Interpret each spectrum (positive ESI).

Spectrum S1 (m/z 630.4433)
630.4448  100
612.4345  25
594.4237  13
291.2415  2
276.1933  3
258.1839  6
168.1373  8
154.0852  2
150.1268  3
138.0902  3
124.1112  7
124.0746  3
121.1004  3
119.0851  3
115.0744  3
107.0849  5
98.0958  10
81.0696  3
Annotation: Ion C36H60N3O6+, likely [M+H]+ of C36H59N3O6; structure open. Confidence 0.87. tR 455 s.
Peaks:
m/z 630.4448 C36H60N3O6+ (precursor)
m/z 612.4345 C36H58N3O5+ (H2O lost)
m/z 594.4237 C36H56N3O4+ (2 H2O lost)
m/z 291.2415 C18H31N2O+
m/z 276.1933 C17H26NO2+
m/z 258.1839 C17H24NO+
m/z 168.1373 C10H18NO+
m/z 154.0852 C8H12NO2+
m/z 150.1268 C10H16N+
m/z 138.0902 C8H12NO+
m/z 124.1112 C8H14N+
m/z 124.0746 C7H10NO+
m/z 121.1004 C9H13+
m/z 119.0851 C9H11+
m/z 115.0744 C6H11O2+
m/z 107.0849 C8H11+
m/z 98.0958 C6H12N+
m/z 81.0696 C6H9+

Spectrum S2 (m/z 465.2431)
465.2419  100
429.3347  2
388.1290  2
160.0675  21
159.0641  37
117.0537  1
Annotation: Ion C23H38NaO8+, likely [M+Na]+ of C23H38O8; structure open. Likely class: Organooxygen compounds. Another ion of the same compound would help confirm this. Confidence 0.89. tR 456 s.
Peaks:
m/z 465.2419 C23H38NaO8+ (precursor)
m/z 159.0641 C7H11O4+

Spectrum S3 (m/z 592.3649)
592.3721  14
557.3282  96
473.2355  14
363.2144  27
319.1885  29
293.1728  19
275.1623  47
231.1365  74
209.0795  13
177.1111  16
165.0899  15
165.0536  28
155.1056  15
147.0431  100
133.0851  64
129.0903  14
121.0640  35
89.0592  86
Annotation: Ion C29H54NO11+, likely [M+NH4]+ of C29H50O11; structure open. Confidence 0.82. tR 460 s.
Peaks:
m/z 592.3721 C29H54NO11+ (precursor)
m/z 557.3282 C29H49O10+ (H2O + NH3 lost)
m/z 319.1885 C19H27O4+
m/z 293.1728 C17H25O4+
m/z 275.1623 C17H23O3+
m/z 231.1365 C15H19O2+
m/z 209.0795 C11H13O4+
m/z 177.1111 C8H17O4+
m/z 165.0899 C10H13O2+
m/z 165.0536 C9H9O3+
m/z 155.1056 C9H15O2+
m/z 147.0431 C9H7O2+
m/z 133.0851 C6H13O3+
m/z 129.0903 C7H13O2+
m/z 121.0640 C8H9O+
m/z 89.0592 C4H9O2+

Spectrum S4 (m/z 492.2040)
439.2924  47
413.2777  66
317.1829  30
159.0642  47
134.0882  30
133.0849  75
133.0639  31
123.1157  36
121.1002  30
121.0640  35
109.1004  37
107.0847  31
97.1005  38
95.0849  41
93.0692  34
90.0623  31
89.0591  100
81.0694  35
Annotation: Ion C21H34NO12+, likely [M+NH4]+ of C21H30O12; structure open. Confidence 0.81. tR 461 s.
Peaks:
m/z 159.0642 C7H11O4+
m/z 133.0849 C6H13O3+
m/z 133.0639 C9H9O+
m/z 123.1157 C9H15+
m/z 121.1002 C9H13+
m/z 121.0640 C8H9O+
m/z 109.1004 C8H13+
m/z 107.0847 C8H11+
m/z 97.1005 C7H13+
m/z 95.0849 C7H11+
m/z 93.0692 C7H9+
m/z 89.0591 C4H9O2+
m/z 81.0694 C6H9+

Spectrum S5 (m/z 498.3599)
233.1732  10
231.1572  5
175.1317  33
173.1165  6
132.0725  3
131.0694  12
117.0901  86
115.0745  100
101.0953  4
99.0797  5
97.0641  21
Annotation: Ion C24H52NO9+, likely [M+NH4]+ of C24H48O9; structure open. Confidence 0.76. tR 461 s.
Peaks:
m/z 233.1732 C12H25O4+
m/z 231.1572 C12H23O4+
m/z 175.1317 C9H19O3+
m/z 173.1165 C9H17O3+
m/z 131.0694 C6H11O3+
m/z 117.0901 C6H13O2+
m/z 115.0745 C6H11O2+
m/z 99.0797 C6H11O+
m/z 97.0641 C6H9O+

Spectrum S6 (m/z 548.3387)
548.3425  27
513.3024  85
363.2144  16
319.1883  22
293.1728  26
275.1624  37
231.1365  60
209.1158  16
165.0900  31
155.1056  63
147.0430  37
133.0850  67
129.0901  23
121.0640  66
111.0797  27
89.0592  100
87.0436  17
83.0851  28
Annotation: Ion C27H50NO10+, likely [M+NH4]+ of C27H46O10; structure open. Confidence 0.82. tR 464 s.
Peaks:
m/z 548.3425 C27H50NO10+ (precursor)
m/z 513.3024 C27H45O9+ (H2O + NH3 lost)
m/z 293.1728 C17H25O4+
m/z 275.1624 C17H23O3+
m/z 231.1365 C15H19O2+
m/z 209.1158 C12H17O3+
m/z 165.0900 C10H13O2+
m/z 155.1056 C9H15O2+
m/z 147.0430 C9H7O2+
m/z 133.0850 C6H13O3+
m/z 129.0901 C7H13O2+
m/z 121.0640 C8H9O+
m/z 111.0797 C7H11O+
m/z 89.0592 C4H9O2+
m/z 87.0436 C4H7O2+
m/z 83.0851 C6H11+

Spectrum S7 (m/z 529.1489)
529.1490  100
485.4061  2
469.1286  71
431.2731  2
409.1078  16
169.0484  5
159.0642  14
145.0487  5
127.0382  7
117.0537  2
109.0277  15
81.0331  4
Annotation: [M+Na]+ of C21H30O14; a weak lead is CC(=O)OCC(COC(C)=O)OC1OC(COC(C)=O)C(OC(C)=O)C(OC(C)=O)C1OC(C)=O or something close to it. Confidence 0.51. tR 466 s.
Possible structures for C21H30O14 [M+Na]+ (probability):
0.18 CC(=O)OCC(COC(C)=O)OC1OC(COC(C)=O)C(OC(C)=O)C(OC(C)=O)C1OC(C)=O
0.11 CC(=O)OCC(COC1OC(COC(C)=O)C(OC(C)=O)C(OC(C)=O)C1OC(C)=O)OC(C)=O
0.10 COC1OC(C(OC(C)=O)C(COC(C)=O)OC(C)=O)C(OC(C)=O)C(OC(C)=O)C1OC(C)=O
0.05 Perseitol Heptaacetate, CC(=O)OCC(OC(C)=O)C(OC(C)=O)C(OC(C)=O)C(OC(C)=O)C(COC(C)=O)OC(C)=O
0.56 none of these
Peaks:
m/z 529.1490 C21H30NaO14+ (precursor)
m/z 469.1286 C19H26NaO12+ (C2H4O2 lost)
m/z 409.1078 C17H22NaO10+
m/z 169.0484 C8H9O4+
m/z 159.0642 C7H11O4+
m/z 145.0487 C6H9O4+
m/z 127.0382 C6H7O3+
m/z 109.0277 C6H5O2+
m/z 81.0331 C5H5O+

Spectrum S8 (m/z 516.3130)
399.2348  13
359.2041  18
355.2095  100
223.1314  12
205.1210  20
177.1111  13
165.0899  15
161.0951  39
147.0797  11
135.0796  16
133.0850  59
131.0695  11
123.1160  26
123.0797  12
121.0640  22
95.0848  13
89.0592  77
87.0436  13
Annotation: Tentative composition C26H46NO9+. Confidence 0.88. tR 471 s.
Peaks:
m/z 399.2348 C21H35O7+
m/z 359.2041 C18H31O7+
m/z 355.2095 C19H31O6+
m/z 223.1314 C13H19O3+
m/z 205.1210 C13H17O2+
m/z 177.1111 C8H17O4+
m/z 165.0899 C10H13O2+
m/z 161.0951 C11H13O+
m/z 147.0797 C10H11O+
m/z 135.0796 C9H11O+
m/z 133.0850 C6H13O3+
m/z 131.0695 C6H11O3+
m/z 123.1160 C9H15+
m/z 123.0797 C8H11O+
m/z 121.0640 C8H9O+
m/z 95.0848 C7H11+
m/z 89.0592 C4H9O2+
m/z 87.0436 C4H7O2+

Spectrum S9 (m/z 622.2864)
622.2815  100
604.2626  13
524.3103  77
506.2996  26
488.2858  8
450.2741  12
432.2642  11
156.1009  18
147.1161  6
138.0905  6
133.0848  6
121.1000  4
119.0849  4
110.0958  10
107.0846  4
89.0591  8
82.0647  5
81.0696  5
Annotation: Neutral losses: H3PO4 to 524.3103. Small ions: 156.1009 C8H14NO2+, 147.1161 C11H15+, 138.0905 C8H12NO+, 133.0848 C6H13O3+, 121.1000 C9H13+, 119.0849 C9H11+, 110.0958 C7H12N+, 107.0846 C8H11+, 89.0591 C4H9O2+, 82.0647 C5H8N+, 81.0696 C6H9+. tR 481 s.

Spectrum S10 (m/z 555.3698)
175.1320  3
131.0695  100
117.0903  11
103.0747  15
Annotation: Tentative composition C27H55O11+. Confidence 0.85. tR 493 s.
Peaks:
m/z 131.0695 C6H11O3+
m/z 117.0903 C6H13O2+
m/z 103.0747 C5H11O2+

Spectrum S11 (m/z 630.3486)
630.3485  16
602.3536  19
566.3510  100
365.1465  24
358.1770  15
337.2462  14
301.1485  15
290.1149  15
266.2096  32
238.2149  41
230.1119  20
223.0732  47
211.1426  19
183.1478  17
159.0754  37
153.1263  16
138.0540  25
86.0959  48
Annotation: Neutral losses: CO to 602.3536. Small ions: 159.0754 C6H11N2O3+, 153.1263 C10H17O+, 138.0540 C7H8NO2+, 86.0959 C5H12N+. Commonly read as 86.0959 (leucine or isoleucine immonium), though other structures fit. tR 497 s.

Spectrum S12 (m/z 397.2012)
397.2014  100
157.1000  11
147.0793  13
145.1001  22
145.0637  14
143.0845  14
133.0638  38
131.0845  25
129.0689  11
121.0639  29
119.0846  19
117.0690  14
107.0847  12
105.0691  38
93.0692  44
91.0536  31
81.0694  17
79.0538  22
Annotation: Candidate ion formulas, none certain: C21H33O5S+, score 0.58; C24H30ClN2O+, score 0.17. Assuming C21H33O5S+: peaks explained: 157.1000 C12H13+, 147.0793 C10H11O+, 145.1001 C11H13+, 145.0637 C10H9O+, 143.0845 C11H11+, 133.0638 C9H9O+, 131.0845 C10H11+, 129.0689 C10H9+, 121.0639 C8H9O+, 119.0846 C9H11+, 117.0690 C9H9+, 107.0847 C8H11+, 105.0691 C8H9+, 93.0692 C7H9+, 91.0536 C7H7+, 81.0694 C6H9+, 79.0538 C6H7+. tR 525 s.

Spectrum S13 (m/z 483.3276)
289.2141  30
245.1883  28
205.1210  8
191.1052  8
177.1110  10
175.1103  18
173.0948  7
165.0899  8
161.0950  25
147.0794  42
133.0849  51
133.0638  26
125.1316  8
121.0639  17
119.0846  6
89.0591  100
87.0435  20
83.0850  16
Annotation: Tentative composition C27H47O7+. Another ion of the same compound would help confirm this. Confidence 0.90. tR 534 s.
Peaks:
m/z 289.2141 C19H29O2+
m/z 245.1883 C17H25O+
m/z 205.1210 C13H17O2+
m/z 191.1052 C12H15O2+
m/z 175.1103 C12H15O+
m/z 173.0948 C12H13O+
m/z 165.0899 C10H13O2+
m/z 161.0950 C11H13O+
m/z 147.0794 C10H11O+
m/z 133.0638 C9H9O+
m/z 125.1316 C9H17+
m/z 121.0639 C8H9O+
m/z 119.0846 C9H11+
m/z 87.0435 C4H7O2+
m/z 83.0850 C6H11+

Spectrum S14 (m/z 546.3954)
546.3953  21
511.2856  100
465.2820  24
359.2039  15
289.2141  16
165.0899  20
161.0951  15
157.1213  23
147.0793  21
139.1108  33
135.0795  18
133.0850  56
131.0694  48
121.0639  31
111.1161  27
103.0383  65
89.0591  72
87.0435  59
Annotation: Small ions: 157.1213 C9H17O2+, 139.1108 C9H15O+, 135.0795 C9H11O+, 133.0850 C6H13O3+, 131.0694 C6H11O3+, 121.0639 C8H9O+, 111.1161 C8H15+, 103.0383 C4H7O3+, 89.0591 C4H9O2+, 87.0435 C4H7O2+. Commonly read as 133.0850 (polyethylene glycol unit), 89.0591 (polyethylene glycol unit), though other structures fit. tR 534 s.

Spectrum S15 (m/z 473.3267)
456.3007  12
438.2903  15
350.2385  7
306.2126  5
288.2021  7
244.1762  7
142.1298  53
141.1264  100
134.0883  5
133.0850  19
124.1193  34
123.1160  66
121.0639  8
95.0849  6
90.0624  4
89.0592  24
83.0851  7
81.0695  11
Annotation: Ion C25H46NO7+, likely [M+NH4]+ of C25H42O7; structure open. The selected precursor is its M+1 isotope peak. Confidence 0.90. tR 538 s.

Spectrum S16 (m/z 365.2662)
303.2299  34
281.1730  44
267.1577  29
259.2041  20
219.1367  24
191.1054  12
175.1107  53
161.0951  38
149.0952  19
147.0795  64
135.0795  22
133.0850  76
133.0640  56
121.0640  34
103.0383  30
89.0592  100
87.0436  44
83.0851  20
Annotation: Ion C22H37O4+, likely [M+H]+ of C22H36O4; structure open. Confidence 0.85. tR 550 s.
Peaks:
m/z 303.2299 C20H31O2+ (C2H6O2 lost)
m/z 281.1730 C16H25O4+ (C6H12 lost)
m/z 267.1577 C15H23O4+ (C7H14 lost)
m/z 259.2041 C18H27O+
m/z 219.1367 C14H19O2+
m/z 191.1054 C12H15O2+
m/z 175.1107 C12H15O+
m/z 161.0951 C11H13O+
m/z 149.0952 C10H13O+
m/z 147.0795 C10H11O+
m/z 135.0795 C9H11O+
m/z 133.0640 C9H9O+
m/z 121.0640 C8H9O+
m/z 103.0383 C4H7O3+
m/z 87.0436 C4H7O2+
m/z 83.0851 C6H11+

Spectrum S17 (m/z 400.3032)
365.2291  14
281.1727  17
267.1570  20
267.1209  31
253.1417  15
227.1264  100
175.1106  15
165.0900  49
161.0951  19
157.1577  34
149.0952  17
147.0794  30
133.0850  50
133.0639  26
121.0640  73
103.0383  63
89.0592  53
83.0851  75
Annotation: [M+NH4]+ of C22H38O5; a weak lead is CCCCCC(C)(C)c1ccc(OCCOCCOCCOCCO)cc1 or something close to it. Confidence 0.50. tR 562 s.
Peaks:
m/z 227.1264 C12H19O4+
m/z 175.1106 C12H15O+
m/z 165.0900 C10H13O2+
m/z 161.0951 C11H13O+
m/z 157.1577 C10H21O+
m/z 149.0952 C10H13O+
m/z 147.0794 C10H11O+
m/z 133.0639 C9H9O+
m/z 121.0640 C8H9O+
m/z 103.0383 C4H7O3+
m/z 83.0851 C6H11+

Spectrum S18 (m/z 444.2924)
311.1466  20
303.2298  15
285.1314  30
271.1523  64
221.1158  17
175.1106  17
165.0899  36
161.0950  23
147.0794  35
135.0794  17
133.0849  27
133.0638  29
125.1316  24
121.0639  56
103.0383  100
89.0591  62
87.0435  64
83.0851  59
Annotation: Ion C23H42NO7+, likely [M+NH4]+ of C23H38O7; structure open. Confidence 0.88. tR 562 s.
Peaks:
m/z 303.2298 C20H31O2+
m/z 285.1314 C14H21O6+
m/z 271.1523 C14H23O5+
m/z 221.1158 C13H17O3+
m/z 175.1106 C12H15O+
m/z 165.0899 C10H13O2+
m/z 161.0950 C11H13O+
m/z 147.0794 C10H11O+
m/z 135.0794 C9H11O+
m/z 133.0849 C6H13O3+
m/z 133.0638 C9H9O+
m/z 125.1316 C9H17+
m/z 121.0639 C8H9O+
m/z 103.0383 C4H7O3+
m/z 89.0591 C4H9O2+
m/z 87.0435 C4H7O2+
m/z 83.0851 C6H11+

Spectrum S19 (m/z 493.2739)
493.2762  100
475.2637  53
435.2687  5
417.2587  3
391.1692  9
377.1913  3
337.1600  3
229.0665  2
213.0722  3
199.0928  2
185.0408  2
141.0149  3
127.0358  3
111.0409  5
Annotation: Ion C25H42NaO8+, likely [M+Na]+ of C25H42O8; structure open. Confidence 0.84. tR 563 s.
Peaks:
m/z 493.2762 C25H42NaO8+ (precursor)
m/z 475.2637 C25H40NaO7+ (H2O lost)
m/z 435.2687 C23H40NaO6+ (C2H2O2 lost)
m/z 417.2587 C23H38NaO5+ (C2H4O3 lost)
m/z 391.1692 C19H28NaO7+
m/z 377.1913 C19H30NaO6+
m/z 337.1600 C16H26NaO6+
m/z 213.0722 C8H14NaO5+
m/z 185.0408 C6H10NaO5+
m/z 141.0149 C4H6NaO4+
m/z 127.0358 C4H8NaO3+
m/z 111.0409 C4H8NaO2+

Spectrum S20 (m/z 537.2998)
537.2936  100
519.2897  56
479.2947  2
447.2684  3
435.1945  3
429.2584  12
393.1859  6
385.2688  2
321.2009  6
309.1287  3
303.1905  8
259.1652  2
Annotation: Neutral losses: H2O to 519.2897. Candidate ion formulas, none certain: C27H46NaO9+, score 0.78. Top candidate: [M+Na]+ of C27H46O9. Assuming C27H46NaO9+: main product ions: 519.2897 C27H44NaO8+, 447.2684 C24H40NaO6+, 435.1945 C21H32NaO8+, 429.2584 C24H38NaO5+, 393.1859 C19H30NaO7+, 385.2688 C23H38NaO3+, 321.2009 C17H30NaO4+, 309.1287 C14H22NaO6+, 303.1905 C17H28NaO3+. tR 564 s.

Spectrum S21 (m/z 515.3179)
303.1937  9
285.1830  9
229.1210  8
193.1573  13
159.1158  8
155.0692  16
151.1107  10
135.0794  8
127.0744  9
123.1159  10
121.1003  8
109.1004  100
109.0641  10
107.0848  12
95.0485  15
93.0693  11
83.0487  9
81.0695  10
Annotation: Tentative composition C27H47O9+. Another ion of the same compound would help confirm this. Confidence 0.80. tR 565 s.
Peaks:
m/z 229.1210 C15H17O2+
m/z 193.1573 C13H21O+
m/z 159.1158 C12H15+
m/z 155.0692 C8H11O3+
m/z 151.1107 C10H15O+
m/z 135.0794 C9H11O+
m/z 127.0744 C7H11O2+
m/z 123.1159 C9H15+
m/z 121.1003 C9H13+
m/z 109.1004 C8H13+
m/z 109.0641 C7H9O+
m/z 107.0848 C8H11+
m/z 95.0485 C6H7O+
m/z 93.0693 C7H9+
m/z 83.0487 C5H7O+
m/z 81.0695 C6H9+

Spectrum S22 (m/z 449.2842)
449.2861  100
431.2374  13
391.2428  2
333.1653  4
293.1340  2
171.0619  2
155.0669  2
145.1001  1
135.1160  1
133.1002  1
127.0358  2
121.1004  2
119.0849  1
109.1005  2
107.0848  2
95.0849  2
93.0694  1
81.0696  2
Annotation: Tentative composition C24H42NaO6+. Confidence 0.52. tR 567 s.
Peaks:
m/z 449.2861 C24H42NaO6+ (precursor)
m/z 391.2428 C21H36NaO5+ (C3H6O lost)
m/z 333.1653 C17H26NaO5+
m/z 293.1340 C14H22NaO5+
m/z 171.0619 C6H12NaO4+
m/z 155.0669 C6H12NaO3+
m/z 145.1001 C11H13+
m/z 135.1160 C10H15+
m/z 133.1002 C10H13+
m/z 127.0358 C4H8NaO3+
m/z 121.1004 C9H13+
m/z 119.0849 C9H11+
m/z 109.1005 C8H13+
m/z 107.0848 C8H11+
m/z 95.0849 C7H11+
m/z 93.0694 C7H9+
m/z 81.0696 C6H9+

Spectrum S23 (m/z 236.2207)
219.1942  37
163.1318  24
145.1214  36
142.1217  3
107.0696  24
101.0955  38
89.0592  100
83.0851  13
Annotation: Likely 1-[2-(2-butoxyethoxy)ethoxy]butane, CCCCOCCOCCOCCCC (C12H26O3, [M+NH4]+). Likely class: Organooxygen compounds. Confidence 0.80. tR 585 s.
Possible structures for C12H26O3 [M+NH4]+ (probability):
0.80 1-[2-(2-butoxyethoxy)ethoxy]butane, CCCCOCCOCCOCCCC
0.20 none of these
Peaks:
m/z 219.1942 C12H27O3+ (NH3 lost)
m/z 163.1318 C8H19O3+ (piece *OCCOCCOCCCC)
m/z 107.0696 C4H11O3+
m/z 101.0955 C6H13O+ (piece *CCOCCCC)
m/z 83.0851 C6H11+

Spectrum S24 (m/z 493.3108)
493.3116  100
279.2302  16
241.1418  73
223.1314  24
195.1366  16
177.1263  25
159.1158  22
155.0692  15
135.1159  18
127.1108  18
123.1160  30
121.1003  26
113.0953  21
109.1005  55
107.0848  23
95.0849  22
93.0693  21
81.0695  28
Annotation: Ion C26H46NaO7+, likely [M+Na]+ of C26H46O7; structure open. Another ion of the same compound would help confirm this. Confidence 0.86. tR 585 s.
Peaks:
m/z 493.3116 C26H46NaO7+ (precursor)
m/z 279.2302 C18H31O2+
m/z 241.1418 C13H21O4+
m/z 223.1314 C13H19O3+
m/z 195.1366 C12H19O2+
m/z 177.1263 C12H17O+
m/z 159.1158 C12H15+
m/z 155.0692 C8H11O3+
m/z 135.1159 C10H15+
m/z 127.1108 C8H15O+
m/z 123.1160 C9H15+
m/z 121.1003 C9H13+
m/z 113.0953 C7H13O+
m/z 109.1005 C8H13+
m/z 107.0848 C8H11+
m/z 95.0849 C7H11+
m/z 93.0693 C7H9+
m/z 81.0695 C6H9+

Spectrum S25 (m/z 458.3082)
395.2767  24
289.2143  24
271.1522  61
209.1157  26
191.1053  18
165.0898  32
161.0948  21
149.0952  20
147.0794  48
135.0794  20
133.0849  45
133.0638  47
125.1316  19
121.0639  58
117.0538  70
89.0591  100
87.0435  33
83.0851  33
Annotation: Ion C24H44NO7+, likely [M+NH4]+ of C24H40O7; structure open. This scan alone may not settle the call. Confidence 0.89. tR 593 s.
Peaks:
m/z 395.2767 C23H39O5+ (CH5NO2 lost)
m/z 271.1522 C14H23O5+
m/z 209.1157 C12H17O3+
m/z 191.1053 C12H15O2+
m/z 165.0898 C10H13O2+
m/z 161.0948 C11H13O+
m/z 149.0952 C10H13O+
m/z 147.0794 C10H11O+
m/z 135.0794 C9H11O+
m/z 133.0638 C9H9O+
m/z 125.1316 C9H17+
m/z 121.0639 C8H9O+
m/z 117.0538 C5H9O3+
m/z 87.0435 C4H7O2+
m/z 83.0851 C6H11+

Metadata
Source given for the study: environmental samples
Mass spectrometer: Q Exactive
Setting: BEAST 2018 mesocosm experiment
Bloom: 3
Material: sea spray aerosol
Dataset: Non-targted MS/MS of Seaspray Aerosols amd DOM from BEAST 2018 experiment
